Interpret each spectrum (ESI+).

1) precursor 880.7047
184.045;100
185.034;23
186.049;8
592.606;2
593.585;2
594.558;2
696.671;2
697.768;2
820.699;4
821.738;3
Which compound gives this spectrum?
Tentative composition C52H97NO7P+. The selected precursor is its M+2 isotope peak. Eluted at 1439 s.

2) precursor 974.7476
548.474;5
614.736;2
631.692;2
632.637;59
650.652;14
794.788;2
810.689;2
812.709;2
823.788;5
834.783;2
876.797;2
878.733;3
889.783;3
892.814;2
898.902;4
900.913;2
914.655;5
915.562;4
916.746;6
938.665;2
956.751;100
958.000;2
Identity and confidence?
Tentative composition C54H104NO13+. This scan alone may not settle the call. Eluted at 1443 s.

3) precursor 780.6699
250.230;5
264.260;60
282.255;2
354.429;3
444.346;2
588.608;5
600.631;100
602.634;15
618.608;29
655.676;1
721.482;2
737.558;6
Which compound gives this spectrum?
Tentative composition C47H90NO7+. Eluted at 1442 s.

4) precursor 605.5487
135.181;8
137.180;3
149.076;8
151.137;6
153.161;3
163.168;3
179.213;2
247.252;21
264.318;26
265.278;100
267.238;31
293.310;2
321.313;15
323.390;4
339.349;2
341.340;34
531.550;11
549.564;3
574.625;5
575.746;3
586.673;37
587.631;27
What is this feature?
Ion formula C39H73O4+; adduct and structure open. This scan alone may not settle the call. Eluted at 1458 s.

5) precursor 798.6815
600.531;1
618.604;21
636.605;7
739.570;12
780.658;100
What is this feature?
Ion formula C47H92NO8+; adduct and structure open. This scan alone may not settle the call. Much of the strong signal is not assigned to this ion. Eluted at 1440 s.

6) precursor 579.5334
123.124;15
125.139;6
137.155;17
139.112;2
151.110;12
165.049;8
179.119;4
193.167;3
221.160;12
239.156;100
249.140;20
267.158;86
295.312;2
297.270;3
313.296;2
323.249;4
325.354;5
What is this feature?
Ion formula C37H71O4+; adduct and structure open. This scan alone may not settle the call. Eluted at 1451 s.

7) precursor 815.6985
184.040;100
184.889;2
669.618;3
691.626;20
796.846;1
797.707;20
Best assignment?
Ion formula C47H96N2O6P+; adduct and structure open. Eluted at 1444 s.

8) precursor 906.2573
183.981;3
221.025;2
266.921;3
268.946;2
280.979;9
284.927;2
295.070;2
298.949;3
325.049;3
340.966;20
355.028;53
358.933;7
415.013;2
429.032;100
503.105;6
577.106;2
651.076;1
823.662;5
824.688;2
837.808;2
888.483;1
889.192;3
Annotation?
Reads as siloxane background ion. This scan alone may not settle the call. Eluted at 1450 s.

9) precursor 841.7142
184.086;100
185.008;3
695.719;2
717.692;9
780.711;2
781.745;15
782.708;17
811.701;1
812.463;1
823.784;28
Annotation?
Likely formula C49H97N2O6P ([M+H]+, ion C49H98N2O6P+). This scan alone may not settle the call. Eluted at 1454 s.

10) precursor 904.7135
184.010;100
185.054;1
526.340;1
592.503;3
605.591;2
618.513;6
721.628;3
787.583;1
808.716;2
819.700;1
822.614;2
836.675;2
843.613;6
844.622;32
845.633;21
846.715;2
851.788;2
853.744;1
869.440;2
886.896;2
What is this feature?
Tentative composition C54H99NO7P+. This scan alone may not settle the call. Much of the strong signal is not assigned to this ion. Eluted at 1447 s.

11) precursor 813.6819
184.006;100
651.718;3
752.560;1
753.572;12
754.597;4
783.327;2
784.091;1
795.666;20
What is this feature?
Lipid SM 42:2;O2 (C47H93N2O6P, [M+H]+); chains and positions are not fixed. This scan alone may not settle the call. Eluted at 1431 s.

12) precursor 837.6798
146.982;10 "C2H5NaO4P+"
614.623;2
632.635;2
654.616;100
778.608;44 "C44H86NNaO6P+"
837.682;4 "C47H95N2NaO6P+ precursor"
Annotation?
Likely the lipid SM 42:1;O2 (C47H95N2O6P, [M+Na]+). Eluted at 1455 s.

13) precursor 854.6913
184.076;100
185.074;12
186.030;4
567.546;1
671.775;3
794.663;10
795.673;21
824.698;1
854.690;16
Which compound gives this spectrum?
Tentatively the lipid PC O-42:4 (C50H94NO7P, [M+H]+). The selected precursor is its M+2 isotope peak. Eluted at 1445 s.

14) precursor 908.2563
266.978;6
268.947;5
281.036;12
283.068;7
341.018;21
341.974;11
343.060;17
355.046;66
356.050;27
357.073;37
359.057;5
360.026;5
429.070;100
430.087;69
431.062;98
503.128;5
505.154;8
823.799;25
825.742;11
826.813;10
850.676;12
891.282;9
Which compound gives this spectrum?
Reads as siloxane background ion. This scan alone may not settle the call. Eluted at 1450 s.

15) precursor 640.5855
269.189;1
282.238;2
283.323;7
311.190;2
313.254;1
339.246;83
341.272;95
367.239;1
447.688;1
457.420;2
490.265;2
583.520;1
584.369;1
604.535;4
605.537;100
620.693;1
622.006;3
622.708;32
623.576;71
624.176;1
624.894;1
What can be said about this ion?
Tentative composition C39H78NO5+. Eluted at 1459 s.

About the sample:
MS platform: LTQ Velos ETD
Sample: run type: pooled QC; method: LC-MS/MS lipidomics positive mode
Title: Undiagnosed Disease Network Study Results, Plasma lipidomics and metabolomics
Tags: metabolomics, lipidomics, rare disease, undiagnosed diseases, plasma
